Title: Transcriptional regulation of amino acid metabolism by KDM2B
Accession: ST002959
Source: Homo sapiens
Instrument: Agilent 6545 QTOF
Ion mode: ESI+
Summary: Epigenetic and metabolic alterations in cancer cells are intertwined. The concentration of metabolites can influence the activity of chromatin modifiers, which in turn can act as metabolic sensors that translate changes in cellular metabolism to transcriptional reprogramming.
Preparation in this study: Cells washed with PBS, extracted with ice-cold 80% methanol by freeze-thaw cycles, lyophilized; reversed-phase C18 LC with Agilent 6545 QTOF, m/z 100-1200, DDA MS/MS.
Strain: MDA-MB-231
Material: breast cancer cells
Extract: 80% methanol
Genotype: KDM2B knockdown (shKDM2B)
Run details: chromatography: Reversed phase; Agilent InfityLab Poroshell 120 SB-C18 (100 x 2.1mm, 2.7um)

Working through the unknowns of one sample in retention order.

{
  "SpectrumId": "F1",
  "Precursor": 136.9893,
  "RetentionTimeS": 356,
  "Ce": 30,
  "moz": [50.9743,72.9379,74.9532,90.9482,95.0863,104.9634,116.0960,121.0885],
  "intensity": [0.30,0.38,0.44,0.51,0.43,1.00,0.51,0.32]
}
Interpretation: Reads as inorganic or metal-containing ion.

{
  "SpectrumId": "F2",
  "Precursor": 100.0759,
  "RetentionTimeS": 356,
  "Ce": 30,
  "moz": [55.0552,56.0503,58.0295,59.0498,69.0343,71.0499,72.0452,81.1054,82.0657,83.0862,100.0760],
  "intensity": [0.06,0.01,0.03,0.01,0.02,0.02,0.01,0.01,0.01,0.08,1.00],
  "assignment": ["C4H7+","C3H6N+","C2H4NO+","C3H7O+","C4H5O+","C4H7O+","C3H6NO+","","C5H8N+","","precursor"]
}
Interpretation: Tentative composition C5H10NO+.

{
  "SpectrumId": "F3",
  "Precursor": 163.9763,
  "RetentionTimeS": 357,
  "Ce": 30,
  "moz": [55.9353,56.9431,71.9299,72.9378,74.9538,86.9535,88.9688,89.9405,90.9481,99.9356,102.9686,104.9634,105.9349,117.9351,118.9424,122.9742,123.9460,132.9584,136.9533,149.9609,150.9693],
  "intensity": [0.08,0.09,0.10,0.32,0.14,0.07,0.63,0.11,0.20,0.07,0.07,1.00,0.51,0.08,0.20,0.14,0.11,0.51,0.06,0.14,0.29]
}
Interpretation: Reads as inorganic or metal-containing ion.

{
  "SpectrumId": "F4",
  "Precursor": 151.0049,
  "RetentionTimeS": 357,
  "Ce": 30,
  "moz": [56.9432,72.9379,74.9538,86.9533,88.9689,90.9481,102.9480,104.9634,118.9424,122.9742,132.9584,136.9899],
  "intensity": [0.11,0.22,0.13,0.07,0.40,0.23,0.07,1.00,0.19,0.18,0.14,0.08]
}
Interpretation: Reads as inorganic or metal-containing ion.

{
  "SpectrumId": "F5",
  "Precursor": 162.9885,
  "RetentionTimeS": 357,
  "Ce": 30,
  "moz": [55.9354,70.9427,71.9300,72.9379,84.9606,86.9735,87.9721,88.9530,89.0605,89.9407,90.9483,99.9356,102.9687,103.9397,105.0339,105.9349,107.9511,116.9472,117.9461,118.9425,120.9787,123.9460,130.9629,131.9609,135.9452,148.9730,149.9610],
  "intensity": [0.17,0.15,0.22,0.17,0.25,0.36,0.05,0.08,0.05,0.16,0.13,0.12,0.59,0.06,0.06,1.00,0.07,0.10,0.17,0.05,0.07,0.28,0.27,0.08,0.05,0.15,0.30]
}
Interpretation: Reads as inorganic or metal-containing ion.

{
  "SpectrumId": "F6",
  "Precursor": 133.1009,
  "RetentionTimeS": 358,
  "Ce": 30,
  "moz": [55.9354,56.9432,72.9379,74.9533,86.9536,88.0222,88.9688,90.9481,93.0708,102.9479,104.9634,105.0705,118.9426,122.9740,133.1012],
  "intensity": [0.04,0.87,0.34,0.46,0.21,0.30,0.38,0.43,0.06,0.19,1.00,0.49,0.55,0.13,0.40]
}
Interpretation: Reads as inorganic or metal-containing ion.

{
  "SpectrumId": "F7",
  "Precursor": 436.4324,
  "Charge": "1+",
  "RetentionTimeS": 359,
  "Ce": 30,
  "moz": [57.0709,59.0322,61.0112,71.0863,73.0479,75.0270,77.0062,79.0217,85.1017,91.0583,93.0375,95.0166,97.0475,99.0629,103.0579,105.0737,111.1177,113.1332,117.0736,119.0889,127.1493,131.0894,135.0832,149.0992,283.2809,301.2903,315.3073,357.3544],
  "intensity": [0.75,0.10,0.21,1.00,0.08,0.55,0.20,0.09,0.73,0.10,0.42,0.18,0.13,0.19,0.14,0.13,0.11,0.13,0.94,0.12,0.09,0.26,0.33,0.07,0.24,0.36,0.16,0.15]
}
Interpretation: By mass alone: 113.1332 C8H17+, 111.1177 C8H15+, 85.1017 C6H13+, 71.0863 C5H11+. Formula: undetermined. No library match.

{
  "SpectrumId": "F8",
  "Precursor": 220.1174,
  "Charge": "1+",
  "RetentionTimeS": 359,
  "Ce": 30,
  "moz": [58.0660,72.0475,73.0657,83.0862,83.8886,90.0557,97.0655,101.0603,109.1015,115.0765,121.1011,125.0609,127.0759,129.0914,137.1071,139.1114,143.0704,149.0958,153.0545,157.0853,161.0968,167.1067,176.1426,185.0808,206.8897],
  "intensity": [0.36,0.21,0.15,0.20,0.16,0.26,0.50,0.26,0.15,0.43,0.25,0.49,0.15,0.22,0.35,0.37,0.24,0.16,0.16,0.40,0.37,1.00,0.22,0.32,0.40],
  "assignment": ["","","C4H9O+","C6H11+","","","C6H9O+","C5H9O2+","C8H13+","C6H11O2+","","C7H9O2+","C7H11O2+","C7H13O2+","","","C7H11O3+","","C8H9O3+","","","","","C9H13O4+",""]
}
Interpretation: Ion formula C9H18NO5+; adduct and structure open.

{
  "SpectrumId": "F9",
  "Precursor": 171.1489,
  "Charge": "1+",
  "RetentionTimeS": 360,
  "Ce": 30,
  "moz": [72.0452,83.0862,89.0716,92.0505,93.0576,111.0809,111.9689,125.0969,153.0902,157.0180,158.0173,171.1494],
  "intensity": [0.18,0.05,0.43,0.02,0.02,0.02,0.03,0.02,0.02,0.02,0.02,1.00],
  "assignment": ["C3H6NO+","C6H11+","C3H9N2O+","C6H6N+","","C7H11O+","","C8H13O+","","","","precursor"]
}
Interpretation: Tentatively 3-Cyclohexyl-1,1-dimethylurea, CN(C)C(=O)NC1CCCCC1 (C9H18N2O, [M+H]+).
Candidates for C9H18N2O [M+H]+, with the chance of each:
3-Cyclohexyl-1,1-dimethylurea, CN(C)C(=O)NC1CCCCC1, p=0.64
other, p=0.36

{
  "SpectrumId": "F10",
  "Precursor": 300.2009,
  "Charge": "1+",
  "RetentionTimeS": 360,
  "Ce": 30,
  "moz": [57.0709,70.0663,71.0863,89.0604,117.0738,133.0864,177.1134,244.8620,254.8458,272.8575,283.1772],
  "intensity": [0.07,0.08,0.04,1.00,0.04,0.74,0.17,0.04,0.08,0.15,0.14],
  "assignment": ["C4H9+","","C5H11+","C4H9O2+","","C6H13O3+","","","","","C12H27O7+"]
}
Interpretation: Tentatively Hexaethylene glycol, OCCOCCOCCOCCOCCOCCO (C12H26O7, [M+NH4]+). Another ion of the same compound would help confirm this.

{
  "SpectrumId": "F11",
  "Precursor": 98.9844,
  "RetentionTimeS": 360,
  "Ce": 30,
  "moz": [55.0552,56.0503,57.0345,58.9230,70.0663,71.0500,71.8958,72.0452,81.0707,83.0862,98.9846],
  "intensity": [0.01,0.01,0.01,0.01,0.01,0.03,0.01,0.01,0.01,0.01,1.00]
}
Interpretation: Formula: undetermined. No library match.

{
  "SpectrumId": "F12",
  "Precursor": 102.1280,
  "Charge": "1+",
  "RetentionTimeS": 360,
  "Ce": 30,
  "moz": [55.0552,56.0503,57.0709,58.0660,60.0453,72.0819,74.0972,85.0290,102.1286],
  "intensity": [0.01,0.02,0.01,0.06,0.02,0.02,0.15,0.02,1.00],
  "assignment": ["C4H7+","","C4H9+","C3H8N+","","C4H10N+","C4H12N+","","precursor"]
}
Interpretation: Tentatively Triethylamine, CCN(CC)CC (C6H15N, [M+H]+).
Candidates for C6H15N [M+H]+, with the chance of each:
Triethylamine, CCN(CC)CC, p=0.55
other, p=0.45

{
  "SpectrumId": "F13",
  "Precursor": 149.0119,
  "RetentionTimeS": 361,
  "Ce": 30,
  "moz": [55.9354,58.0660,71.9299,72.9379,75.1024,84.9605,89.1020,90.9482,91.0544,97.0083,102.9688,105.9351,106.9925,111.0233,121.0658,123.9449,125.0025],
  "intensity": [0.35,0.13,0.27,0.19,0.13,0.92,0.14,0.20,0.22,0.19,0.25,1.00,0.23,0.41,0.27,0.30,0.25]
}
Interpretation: Reads as inorganic or metal-containing ion.

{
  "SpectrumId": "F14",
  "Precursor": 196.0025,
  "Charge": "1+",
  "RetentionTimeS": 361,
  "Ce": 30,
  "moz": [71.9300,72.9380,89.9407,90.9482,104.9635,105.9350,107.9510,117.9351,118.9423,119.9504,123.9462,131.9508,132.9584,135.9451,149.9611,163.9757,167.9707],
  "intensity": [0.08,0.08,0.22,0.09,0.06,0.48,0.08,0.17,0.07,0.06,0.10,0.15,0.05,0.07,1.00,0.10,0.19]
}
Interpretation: Reads as inorganic or metal-containing ion.

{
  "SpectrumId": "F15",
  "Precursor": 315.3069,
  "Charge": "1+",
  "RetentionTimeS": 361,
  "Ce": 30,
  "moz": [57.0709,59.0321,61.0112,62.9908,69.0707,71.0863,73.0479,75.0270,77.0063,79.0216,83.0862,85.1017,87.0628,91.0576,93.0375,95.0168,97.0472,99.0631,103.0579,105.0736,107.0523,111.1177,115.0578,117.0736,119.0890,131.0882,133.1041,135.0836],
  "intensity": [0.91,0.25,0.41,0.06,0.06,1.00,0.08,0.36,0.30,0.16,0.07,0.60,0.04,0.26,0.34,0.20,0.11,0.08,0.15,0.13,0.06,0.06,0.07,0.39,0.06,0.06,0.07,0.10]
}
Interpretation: By mass alone: 111.1177 C8H15+, 85.1017 C6H13+, 83.0862 C6H11+, 71.0863 C5H11+, 69.0707 C5H9+. Formula: undetermined. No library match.

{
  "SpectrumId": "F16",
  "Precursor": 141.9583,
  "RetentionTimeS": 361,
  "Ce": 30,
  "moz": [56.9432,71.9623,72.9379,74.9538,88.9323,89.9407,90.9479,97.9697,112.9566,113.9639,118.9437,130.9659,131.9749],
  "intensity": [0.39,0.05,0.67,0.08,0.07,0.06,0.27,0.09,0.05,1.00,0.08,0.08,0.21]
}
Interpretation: Reads as inorganic or metal-containing ion.

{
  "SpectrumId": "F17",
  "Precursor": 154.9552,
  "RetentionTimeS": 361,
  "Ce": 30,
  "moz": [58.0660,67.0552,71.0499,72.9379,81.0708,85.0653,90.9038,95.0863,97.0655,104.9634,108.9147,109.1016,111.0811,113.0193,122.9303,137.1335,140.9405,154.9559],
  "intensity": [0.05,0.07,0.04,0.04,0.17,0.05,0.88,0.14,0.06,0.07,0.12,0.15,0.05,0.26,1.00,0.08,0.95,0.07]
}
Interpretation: Mass differences fit CH4O to 122.9303, C2H6O to 108.9147. Formula: undetermined. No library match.

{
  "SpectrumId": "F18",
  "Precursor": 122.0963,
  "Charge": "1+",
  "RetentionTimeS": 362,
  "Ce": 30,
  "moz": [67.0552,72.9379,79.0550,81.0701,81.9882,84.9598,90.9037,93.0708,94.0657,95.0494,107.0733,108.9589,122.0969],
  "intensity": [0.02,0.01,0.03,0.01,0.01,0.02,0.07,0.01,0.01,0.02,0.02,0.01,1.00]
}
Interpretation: Ion formula C8H12N+; adduct and structure open.

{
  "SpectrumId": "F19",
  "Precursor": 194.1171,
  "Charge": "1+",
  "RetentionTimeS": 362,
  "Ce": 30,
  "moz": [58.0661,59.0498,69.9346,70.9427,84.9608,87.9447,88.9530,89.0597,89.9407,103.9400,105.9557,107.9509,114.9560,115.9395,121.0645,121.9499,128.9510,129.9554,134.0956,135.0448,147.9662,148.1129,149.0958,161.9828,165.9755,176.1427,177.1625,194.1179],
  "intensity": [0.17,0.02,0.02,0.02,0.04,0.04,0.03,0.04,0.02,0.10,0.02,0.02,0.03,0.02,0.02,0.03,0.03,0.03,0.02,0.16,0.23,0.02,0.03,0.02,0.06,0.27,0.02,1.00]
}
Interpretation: Tentative composition C11H16NO2+. This scan alone may not settle the call.
